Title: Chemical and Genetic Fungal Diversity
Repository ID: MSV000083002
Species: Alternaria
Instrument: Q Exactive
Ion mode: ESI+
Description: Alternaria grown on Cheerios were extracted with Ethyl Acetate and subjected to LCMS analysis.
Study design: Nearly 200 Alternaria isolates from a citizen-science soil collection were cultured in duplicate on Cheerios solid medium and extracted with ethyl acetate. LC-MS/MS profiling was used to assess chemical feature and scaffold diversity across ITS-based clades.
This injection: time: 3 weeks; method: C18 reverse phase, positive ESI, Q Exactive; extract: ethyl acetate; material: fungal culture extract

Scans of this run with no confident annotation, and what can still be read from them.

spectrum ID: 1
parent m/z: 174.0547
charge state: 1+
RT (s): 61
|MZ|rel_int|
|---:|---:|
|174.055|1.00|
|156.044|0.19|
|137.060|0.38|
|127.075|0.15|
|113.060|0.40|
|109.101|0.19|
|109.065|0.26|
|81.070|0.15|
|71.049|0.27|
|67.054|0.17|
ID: Ion formula C10H8NO2+; adduct and structure open. This scan alone may not settle the call. Much of the strong signal is not assigned to this ion.

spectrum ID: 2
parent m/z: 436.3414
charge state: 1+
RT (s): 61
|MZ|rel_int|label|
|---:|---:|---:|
|387.173|0.02||
|167.034|0.17|C8H7O4+|
|150.027|0.02||
|149.023|1.00|C8H5O3+|
|71.085|0.22|C5H11+|
|69.070|0.03||
|57.070|0.16|C4H9+|
ID: Ion C26H46NO4+, likely [M+NH4]+ of C26H42O4; structure open. Class: Benzene and substituted derivatives. Estimated probability 0.92.
Candidates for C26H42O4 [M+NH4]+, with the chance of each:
Dinonyl phthalate, CCCCCCCCCOC(=O)c1ccccc1C(=O)OCCCCCCCCC: 11%
Octyl decyl phthalate, CCCCCCCCCCOC(=O)c1ccccc1C(=O)OCCCCCCCC: 5%
1-O-heptyl 2-O-undecyl benzene-1,2-dicarboxylate, CCCCCCCCCCCOC(=O)c1ccccc1C(=O)OCCCCCCC: 4%
bis(2-ethylheptyl) benzene-1,2-dicarboxylate, CCCCCC(CC)COC(=O)c1ccccc1C(=O)OCC(CC)CCCCC: 3%
something else: 77%

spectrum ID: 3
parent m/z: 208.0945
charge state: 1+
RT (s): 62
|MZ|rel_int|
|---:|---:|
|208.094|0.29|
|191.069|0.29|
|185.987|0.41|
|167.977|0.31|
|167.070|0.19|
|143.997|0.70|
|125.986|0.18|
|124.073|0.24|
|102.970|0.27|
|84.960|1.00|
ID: Ion formula probably C9H15NNaO3+. Another ion of the same compound would help confirm this. Much of the strong signal is not assigned to this ion.

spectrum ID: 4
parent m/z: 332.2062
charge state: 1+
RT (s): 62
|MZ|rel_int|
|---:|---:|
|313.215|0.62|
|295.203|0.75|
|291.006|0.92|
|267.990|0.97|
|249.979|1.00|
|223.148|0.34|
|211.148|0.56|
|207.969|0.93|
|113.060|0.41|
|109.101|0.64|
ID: Ion formula C16H30NO6+; adduct and structure open. This scan alone may not settle the call. Much of the strong signal is not assigned to this ion.

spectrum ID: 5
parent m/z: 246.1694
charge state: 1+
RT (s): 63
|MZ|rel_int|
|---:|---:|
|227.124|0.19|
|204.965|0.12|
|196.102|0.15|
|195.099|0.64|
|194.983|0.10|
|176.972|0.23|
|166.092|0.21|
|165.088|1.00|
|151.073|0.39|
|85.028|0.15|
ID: Ion formula probably C12H24NO4+. This scan alone may not settle the call. Much of the strong signal is not assigned to this ion.

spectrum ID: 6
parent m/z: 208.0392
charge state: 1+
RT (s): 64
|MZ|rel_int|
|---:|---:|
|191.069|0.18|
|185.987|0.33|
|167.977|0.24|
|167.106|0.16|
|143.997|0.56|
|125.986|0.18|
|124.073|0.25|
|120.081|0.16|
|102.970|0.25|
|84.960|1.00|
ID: No formula scored well. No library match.

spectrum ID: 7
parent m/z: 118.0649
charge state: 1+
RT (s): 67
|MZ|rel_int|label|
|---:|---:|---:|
|118.065|0.42|C8H8N+ (precursor)|
|100.112|0.05||
|95.049|0.10||
|91.054|1.00|C7H7+|
|72.081|0.39||
|60.045|0.26||
|58.065|0.06||
|57.070|0.04||
|55.018|0.04||
|53.039|0.06|C4H5+|
ID: Ion formula probably C8H8N+. Class: Benzene and substituted derivatives. Estimated probability 0.75.

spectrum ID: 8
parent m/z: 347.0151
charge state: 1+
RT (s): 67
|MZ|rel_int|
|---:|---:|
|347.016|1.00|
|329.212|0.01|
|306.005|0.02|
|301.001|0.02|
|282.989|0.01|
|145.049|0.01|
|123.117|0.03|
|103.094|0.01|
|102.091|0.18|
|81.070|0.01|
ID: Fragments with one fitting formula: 145.049 C6H9O4+, 123.117 C9H15+, 102.091 C5H12NO+, 81.070 C6H9+. Candidate ion formulas, none certain: C13H17BrClN2O2+, score 0.15. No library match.
